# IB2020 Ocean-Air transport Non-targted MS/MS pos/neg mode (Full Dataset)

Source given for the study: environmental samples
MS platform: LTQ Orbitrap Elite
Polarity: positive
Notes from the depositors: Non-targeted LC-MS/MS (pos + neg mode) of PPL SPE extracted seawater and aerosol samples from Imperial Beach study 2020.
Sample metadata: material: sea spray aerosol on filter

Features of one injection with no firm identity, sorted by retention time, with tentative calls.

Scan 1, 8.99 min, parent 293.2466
over 50%: m/z 275.1993
10 to 50%: m/z 275.2335,265.2148 [C17H29O2+ loss of C2H4],265.1588,257.1886,247.2036 [C17H27O+ loss of C2H6O],205.1568 [C14H21O+ loss of C5H12O],149.0947 [C10H13O+],147.1170 [C11H15+],137.0947 [C9H13O+],135.0803 [C9H11O+],123.1164 [C9H15+],119.0846 [C9H11+],109.1005 [C8H13+],109.0642 [C7H9O+],97.0638 [C6H9O+],95.0846 [C7H11+]
up to 10%: m/z 107.0844 [C8H11+]
Ion formula C19H33O2+; adduct and structure open.
Ranked candidates for C19H32O2 [M+H]+: 5alpha-Androstane-11beta,17beta-diol, CC12CC(O)C3C(CCC4CCCCC43C)C1CCC2O, p=8%; 1-(2-undecyl-2,3-dihydropyran-6-ylidene)propan-2-one, CCCCCCCCCCCC1CC=CC(=CC(C)=O)O1, p=3%; something else, p=89%

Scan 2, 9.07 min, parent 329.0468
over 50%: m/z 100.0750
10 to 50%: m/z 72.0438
By mass alone: 100.0750 C5H10NO+, 72.0438 C3H6NO+.

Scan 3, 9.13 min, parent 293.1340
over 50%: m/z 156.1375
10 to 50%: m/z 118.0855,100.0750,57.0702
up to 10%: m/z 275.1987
Candidate ion formulas, none certain: C11H21N2O7+ (68% of fragment height); C12H25N2O2S2+ (68% of fragment height). By mass alone: 118.0855 C5H12NO2+, 100.0750 C5H10NO+.

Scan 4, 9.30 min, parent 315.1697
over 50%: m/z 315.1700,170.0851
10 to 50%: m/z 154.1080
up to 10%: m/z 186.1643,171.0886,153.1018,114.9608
By mass alone: 154.1080 C6H12N5+, 153.1018 C8H13N2O+.

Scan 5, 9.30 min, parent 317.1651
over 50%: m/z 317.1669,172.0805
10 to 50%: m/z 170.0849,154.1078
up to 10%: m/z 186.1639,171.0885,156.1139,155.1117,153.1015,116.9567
By mass alone: 154.1078 C6H12N5+, 153.1015 C8H13N2O+.

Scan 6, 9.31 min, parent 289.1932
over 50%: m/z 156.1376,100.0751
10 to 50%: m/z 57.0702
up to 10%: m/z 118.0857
Candidate ion formulas, none certain: C14H29N2O2S+ (53% of fragment height). The first would be C14H28N2O2S as [M+H]+. Under C14H29N2O2S+: assigned ions: 156.1376 C9H18NO+, 118.0857 C5H12NO2+, 100.0751 C5H10NO+, 57.0702 C4H9+.

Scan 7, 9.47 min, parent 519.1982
over 50%: m/z 132.0438 [C8H6NO+],108.0801 [C7H10N+],106.0646 [C7H8N+]
10 to 50%: m/z 412.1251 [C22H17F3N3O2+],358.1534 [C22H20N3O2+],293.0885 [C15H12F3N2O+],162.0519 [C7H7F3N+]
up to 10%: m/z 413.1284,332.1745,225.1014,133.0472,109.0834,107.0678
C29H26F3N4O2+; most likely C29H25F3N4O2 as [M+H]+. No structure assigned. Class: Benzene and substituted derivatives.

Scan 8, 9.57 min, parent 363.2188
over 50%: m/z 104.9999 [C3H5O2S+],73.0280 [C3H5O2+]
10 to 50%: m/z 363.2159 [precursor],361.0545,347.0387,281.0977,177.0212 [C6H9O4S+],109.1007 [C8H13+],85.1008 [C6H13+],71.0851 [C5H11+],57.0704 [C4H9+]
up to 10%: m/z 345.2769,339.0328,279.0819,271.1681,195.0322 [C6H11O5S+],123.0107 [C3H7O3S+],95.0849 [C7H11+]
Ion formula probably C18H35O5S+. A better scan would help confirm this.
Ranked candidates for C18H34O5S [M+H]+: CCCCCCCCCCCCOC(=O)CCS(=O)CCC(=O)O (in silico), p=12%; something else, p=88%
